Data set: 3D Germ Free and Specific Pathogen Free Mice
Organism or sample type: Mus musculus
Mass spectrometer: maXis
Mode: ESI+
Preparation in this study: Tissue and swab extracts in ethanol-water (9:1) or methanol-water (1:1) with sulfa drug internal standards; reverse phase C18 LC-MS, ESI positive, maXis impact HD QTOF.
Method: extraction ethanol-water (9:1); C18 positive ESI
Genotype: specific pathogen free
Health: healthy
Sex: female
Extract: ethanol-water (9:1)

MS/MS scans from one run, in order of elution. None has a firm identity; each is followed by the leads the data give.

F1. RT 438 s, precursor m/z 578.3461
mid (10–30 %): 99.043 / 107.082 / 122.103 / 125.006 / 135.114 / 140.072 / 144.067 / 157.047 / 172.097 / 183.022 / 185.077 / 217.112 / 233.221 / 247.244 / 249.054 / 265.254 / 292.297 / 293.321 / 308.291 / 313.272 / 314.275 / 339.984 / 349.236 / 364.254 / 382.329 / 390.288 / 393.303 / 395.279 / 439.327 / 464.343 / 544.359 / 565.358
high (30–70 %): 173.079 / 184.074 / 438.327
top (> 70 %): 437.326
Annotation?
Ion formula probably C28H53NO9P+. A better scan would help confirm this. Estimated probability 0.83.
Annotated peaks: 172.097 C8H14NO3+ | 183.022 C8H8O3P+ | 249.054 C16H9O3+ | 265.254 C18H33O+ | 293.321 C21H41+ | 313.272 C19H37O3+ | 349.236 C21H33O4+ | 382.329 C23H44NO3+ (C5H9O6P lost) | 393.303 C27H39NO+• | 395.279 C23H39O5+ (C5H14NO4P lost) | 437.326 C26H45O5+ (C2H8NO4P lost)

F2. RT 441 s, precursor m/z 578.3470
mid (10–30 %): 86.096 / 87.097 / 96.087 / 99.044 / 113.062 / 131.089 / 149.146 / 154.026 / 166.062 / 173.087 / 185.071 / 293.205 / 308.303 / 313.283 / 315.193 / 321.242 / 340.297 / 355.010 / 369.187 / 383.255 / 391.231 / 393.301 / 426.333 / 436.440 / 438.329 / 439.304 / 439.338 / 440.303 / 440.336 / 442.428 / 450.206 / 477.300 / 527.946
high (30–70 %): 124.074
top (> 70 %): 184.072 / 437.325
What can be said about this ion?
Ion formula probably C28H53NO9P+. A better scan would help confirm this.

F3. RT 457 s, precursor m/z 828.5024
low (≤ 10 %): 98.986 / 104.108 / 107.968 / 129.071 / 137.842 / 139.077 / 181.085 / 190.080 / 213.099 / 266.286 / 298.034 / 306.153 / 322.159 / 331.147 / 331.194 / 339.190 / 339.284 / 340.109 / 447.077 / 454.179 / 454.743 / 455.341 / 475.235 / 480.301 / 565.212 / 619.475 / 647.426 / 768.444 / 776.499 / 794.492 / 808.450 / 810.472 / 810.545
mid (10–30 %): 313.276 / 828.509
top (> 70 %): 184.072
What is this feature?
Low-mass fragments fit 129.071 C10H9+, 104.108 C5H14NO+. No formula scored well. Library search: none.

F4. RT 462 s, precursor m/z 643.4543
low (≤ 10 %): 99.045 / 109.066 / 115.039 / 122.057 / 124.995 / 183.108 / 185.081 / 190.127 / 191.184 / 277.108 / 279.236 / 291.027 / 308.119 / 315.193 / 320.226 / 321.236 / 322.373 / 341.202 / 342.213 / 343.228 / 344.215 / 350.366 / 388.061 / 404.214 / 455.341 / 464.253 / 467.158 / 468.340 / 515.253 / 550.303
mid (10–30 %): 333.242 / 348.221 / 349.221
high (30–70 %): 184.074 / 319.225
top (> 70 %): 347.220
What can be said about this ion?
Low-mass fragments fit 115.039 C5H7O3+, 109.066 C7H9O+. No formula scored well. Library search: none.

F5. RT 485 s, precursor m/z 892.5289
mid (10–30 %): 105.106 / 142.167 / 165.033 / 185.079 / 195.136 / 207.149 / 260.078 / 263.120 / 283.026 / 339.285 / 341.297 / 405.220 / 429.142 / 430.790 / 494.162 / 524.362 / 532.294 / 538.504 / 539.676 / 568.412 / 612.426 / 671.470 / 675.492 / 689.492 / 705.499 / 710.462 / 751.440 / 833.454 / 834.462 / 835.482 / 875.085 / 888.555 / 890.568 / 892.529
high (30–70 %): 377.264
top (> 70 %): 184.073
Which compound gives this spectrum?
Ion formula probably C46H80NNaO12P+. This ion alone may not settle the call. Estimated probability 0.90.
Annotated peaks: 185.079 C7H14NaO4+ | 195.136 C10H20NaO2+ | 339.285 C19H40NaO3+ | 833.454 C43H71NaO12P+ (C3H9N lost) | 834.462 C43H72NaO12P+• | 892.529 precursor

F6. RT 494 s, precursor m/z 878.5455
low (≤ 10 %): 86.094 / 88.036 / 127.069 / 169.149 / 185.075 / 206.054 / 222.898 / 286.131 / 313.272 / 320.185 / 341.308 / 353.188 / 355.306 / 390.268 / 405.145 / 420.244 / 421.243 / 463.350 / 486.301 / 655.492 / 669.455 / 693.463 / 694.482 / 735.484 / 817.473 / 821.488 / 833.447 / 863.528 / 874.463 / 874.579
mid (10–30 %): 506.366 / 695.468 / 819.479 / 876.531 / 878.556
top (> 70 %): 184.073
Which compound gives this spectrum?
Ion formula probably C46H82NNaO11P+. This ion alone may not settle the call. Estimated probability 0.69.
Annotated peaks: 206.054 C5H14NNaO4P+ | 313.272 C19H37O3+ | 486.301 C23H45NNaO8+ | 506.366 C26H52NO8+ | 693.463 C43H66O5P+ (C3H16NNaO6 lost) | 819.479 C43H73NaO11P+ (C3H9N lost) | 878.556 precursor

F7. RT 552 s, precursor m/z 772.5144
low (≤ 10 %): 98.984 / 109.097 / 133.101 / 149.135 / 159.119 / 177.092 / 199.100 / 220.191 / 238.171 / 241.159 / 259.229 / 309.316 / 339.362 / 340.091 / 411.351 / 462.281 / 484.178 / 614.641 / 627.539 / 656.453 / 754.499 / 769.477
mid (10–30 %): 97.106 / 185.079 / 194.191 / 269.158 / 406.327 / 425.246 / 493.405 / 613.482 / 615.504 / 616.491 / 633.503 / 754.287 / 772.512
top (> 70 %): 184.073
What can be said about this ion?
Tentatively the lipid PS 35:3 (C41H74NO10P, [M+H]+). A better scan would help confirm this. Estimated probability 0.53.
Annotated peaks: 98.984 H4O4P+ | 133.101 C10H13+ | 194.191 C13H24N+ | 220.191 C11H26NO3+ | 241.159 C17H21O+ | 309.316 C21H41O+ | 339.362 C23H47O+ | 425.246 C23H38O5P+ | 462.281 C19H45NO9P+ | 633.503 C39H70O4P+ (C2H5NO6 lost) | 754.499 C41H73NO9P+ (H2O lost) | 772.512 precursor

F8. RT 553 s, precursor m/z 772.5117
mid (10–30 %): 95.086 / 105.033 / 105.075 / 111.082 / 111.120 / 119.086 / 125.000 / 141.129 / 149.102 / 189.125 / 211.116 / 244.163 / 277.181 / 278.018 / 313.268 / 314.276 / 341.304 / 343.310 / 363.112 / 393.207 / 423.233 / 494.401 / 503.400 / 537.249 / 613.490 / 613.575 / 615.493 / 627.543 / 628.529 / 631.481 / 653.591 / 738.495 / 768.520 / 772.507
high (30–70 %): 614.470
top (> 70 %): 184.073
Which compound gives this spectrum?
Likely the lipid PS 35:3 (C41H74NO10P, [M+H]+). Estimated probability 0.73.
Annotated peaks: 95.086 C7H11+ | 105.033 C7H5O+ | 119.086 C9H11+ | 125.000 C2H6O4P+ | 277.181 C17H25O3+ | 278.018 C9H11O8P+• | 341.304 C21H41O3+ | 393.207 C25H29O4+ | 423.233 C30H31O2+ | 614.470 C38H65NO3P+ (C3H10O7 lost) | 615.493 C39H68O3P+ (C2H7NO7 lost) | 628.529 C40H70NO4+ (CH5O6P lost) | 772.507 precursor

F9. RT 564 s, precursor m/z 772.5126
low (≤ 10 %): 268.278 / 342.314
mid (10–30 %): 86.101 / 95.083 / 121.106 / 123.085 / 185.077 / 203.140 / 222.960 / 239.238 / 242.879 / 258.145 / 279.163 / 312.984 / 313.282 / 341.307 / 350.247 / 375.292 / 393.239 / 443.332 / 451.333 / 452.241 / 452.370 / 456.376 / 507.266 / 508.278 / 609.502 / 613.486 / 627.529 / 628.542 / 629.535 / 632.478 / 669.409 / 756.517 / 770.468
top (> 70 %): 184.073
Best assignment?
Likely the lipid PS 35:3 (C41H74NO10P, [M+H]+). Estimated probability 0.75.
Annotated peaks: 239.238 C16H31O+ | 258.145 C9H25NO5P+ | 279.163 C19H21NO+• | 341.307 C21H41O3+ | 342.314 C24H40N+ | 375.292 C27H37N+• | 393.239 C19H38O6P+ | 451.333 C27H48O3P+ | 452.241 C20H39NO8P+ | 609.502 C37H70O4P+ (C4H5NO6 lost) | 613.486 C39H65O5+ (C2H10NO5P lost) | 629.535 C37H73O7+ (C4H2NO3P lost) | 632.478 C38H67NO4P+ (C3H8O6 lost) | 669.409 C36H62O9P+ (C5H13NO lost)

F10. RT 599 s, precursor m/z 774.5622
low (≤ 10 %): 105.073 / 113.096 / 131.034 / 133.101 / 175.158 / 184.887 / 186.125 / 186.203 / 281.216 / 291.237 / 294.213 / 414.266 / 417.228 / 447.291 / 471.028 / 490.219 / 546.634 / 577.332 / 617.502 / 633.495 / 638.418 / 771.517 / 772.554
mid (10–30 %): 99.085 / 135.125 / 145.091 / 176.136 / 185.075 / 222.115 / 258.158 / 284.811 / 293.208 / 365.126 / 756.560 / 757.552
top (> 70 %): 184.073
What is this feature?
C42H81NO9P+; most likely C42H80NO9P as [M+H]+. No structure assigned.

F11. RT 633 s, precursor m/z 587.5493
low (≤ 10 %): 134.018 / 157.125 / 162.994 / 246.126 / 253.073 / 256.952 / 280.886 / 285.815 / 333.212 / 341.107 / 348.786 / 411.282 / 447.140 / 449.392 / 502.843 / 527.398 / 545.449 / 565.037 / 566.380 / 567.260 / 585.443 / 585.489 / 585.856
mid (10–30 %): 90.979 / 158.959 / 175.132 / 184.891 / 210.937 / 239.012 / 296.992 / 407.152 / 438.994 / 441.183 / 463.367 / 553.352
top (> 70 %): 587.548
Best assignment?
Ion formula probably C36H72N2NaO2+. This ion alone may not settle the call.

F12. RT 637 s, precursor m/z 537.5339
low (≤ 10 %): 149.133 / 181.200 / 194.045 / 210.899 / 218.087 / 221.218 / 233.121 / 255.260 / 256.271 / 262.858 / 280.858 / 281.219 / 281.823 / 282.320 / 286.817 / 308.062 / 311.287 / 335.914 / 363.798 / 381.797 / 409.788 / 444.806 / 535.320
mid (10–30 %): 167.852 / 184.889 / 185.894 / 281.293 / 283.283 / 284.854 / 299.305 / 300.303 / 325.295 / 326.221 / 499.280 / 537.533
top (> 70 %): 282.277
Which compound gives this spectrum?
Ion formula probably C34H69N2O2+. Estimated probability 0.58.
Annotated peaks: 149.133 C11H17+ | 281.293 C18H37N2+ | 282.277 C18H36NO+ | 299.305 C18H39N2O+ | 537.533 precursor
Structure candidates for C34H68N2O2 [M+H]+, most likely first: N-[2-(hexadecanoylamino)ethyl]hexadecanamide, CCCCCCCCCCCCCCCC(=O)NCCNC(=O)CCCCCCCCCCCCCCC (0.29) | not listed (0.71)

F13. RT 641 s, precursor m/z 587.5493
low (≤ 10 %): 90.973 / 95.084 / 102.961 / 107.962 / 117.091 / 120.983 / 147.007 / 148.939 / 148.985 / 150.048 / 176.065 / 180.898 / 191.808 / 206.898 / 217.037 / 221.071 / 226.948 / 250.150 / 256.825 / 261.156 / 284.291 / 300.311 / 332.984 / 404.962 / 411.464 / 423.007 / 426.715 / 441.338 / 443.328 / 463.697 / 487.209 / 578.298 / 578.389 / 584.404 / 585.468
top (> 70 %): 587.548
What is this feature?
Ion formula probably C36H72N2NaO2+. This ion alone may not settle the call.

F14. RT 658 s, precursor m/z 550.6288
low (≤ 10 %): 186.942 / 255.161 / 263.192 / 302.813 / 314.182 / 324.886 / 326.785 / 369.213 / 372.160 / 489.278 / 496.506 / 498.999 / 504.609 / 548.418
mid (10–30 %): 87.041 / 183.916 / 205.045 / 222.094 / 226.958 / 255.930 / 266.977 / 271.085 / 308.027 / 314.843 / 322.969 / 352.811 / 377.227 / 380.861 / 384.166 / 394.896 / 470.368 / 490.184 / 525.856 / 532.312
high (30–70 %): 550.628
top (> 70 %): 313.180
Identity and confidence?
Ion formula probably C38H80N+. A better scan would help confirm this. Some main peaks are unassigned, so the spectrum may be mixed.

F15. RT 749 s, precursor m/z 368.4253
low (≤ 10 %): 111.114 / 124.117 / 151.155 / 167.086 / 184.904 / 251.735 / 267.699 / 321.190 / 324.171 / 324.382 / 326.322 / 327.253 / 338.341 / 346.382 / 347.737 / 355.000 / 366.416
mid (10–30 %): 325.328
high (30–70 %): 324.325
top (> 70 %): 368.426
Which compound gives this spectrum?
Ion formula probably C25H54N+. A better scan would help confirm this.
